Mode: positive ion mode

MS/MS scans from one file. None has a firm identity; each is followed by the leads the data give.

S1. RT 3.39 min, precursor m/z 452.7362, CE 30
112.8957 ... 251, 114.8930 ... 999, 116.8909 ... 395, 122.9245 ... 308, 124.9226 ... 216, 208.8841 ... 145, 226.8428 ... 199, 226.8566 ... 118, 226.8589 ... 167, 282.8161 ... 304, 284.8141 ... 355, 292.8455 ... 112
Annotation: Reads as inorganic or metal-containing ion.

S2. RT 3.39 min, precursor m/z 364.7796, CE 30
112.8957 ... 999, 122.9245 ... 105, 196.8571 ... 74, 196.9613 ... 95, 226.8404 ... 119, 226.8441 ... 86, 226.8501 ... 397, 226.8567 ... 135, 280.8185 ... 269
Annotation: Reads as inorganic or metal-containing ion.

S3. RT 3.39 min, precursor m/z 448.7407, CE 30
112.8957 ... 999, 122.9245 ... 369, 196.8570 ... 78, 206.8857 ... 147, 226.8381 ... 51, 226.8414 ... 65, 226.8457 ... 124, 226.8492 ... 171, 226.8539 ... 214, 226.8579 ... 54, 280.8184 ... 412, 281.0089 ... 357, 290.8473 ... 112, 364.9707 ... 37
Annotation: Reads as inorganic or metal-containing ion.

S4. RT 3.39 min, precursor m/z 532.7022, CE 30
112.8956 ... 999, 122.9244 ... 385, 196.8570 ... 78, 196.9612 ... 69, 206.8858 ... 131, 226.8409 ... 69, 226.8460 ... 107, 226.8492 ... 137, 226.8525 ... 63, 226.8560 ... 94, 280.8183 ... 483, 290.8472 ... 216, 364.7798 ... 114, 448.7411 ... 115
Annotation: Reads as inorganic or metal-containing ion.

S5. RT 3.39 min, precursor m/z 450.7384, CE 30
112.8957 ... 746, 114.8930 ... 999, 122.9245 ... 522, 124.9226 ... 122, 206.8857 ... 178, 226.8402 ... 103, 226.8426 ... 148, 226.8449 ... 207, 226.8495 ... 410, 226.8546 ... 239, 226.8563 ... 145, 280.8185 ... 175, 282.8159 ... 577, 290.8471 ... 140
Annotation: Reads as inorganic or metal-containing ion.

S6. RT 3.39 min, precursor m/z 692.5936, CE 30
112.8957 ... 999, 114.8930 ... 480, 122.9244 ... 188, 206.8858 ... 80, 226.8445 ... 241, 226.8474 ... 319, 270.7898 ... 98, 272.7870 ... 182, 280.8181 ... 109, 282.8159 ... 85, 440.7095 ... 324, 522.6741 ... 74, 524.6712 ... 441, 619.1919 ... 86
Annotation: Reads as inorganic or metal-containing ion.

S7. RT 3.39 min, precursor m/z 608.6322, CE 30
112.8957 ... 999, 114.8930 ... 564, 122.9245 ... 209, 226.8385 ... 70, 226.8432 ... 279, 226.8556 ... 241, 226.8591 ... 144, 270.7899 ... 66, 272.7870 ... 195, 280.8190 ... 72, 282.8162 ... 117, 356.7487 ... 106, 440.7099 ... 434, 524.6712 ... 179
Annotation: Reads as inorganic or metal-containing ion.

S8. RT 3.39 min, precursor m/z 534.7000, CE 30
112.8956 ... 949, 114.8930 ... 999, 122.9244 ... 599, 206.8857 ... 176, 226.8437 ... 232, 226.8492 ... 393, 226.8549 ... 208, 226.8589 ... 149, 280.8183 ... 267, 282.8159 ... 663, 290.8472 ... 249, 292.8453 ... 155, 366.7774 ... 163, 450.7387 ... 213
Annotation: Reads as inorganic or metal-containing ion.
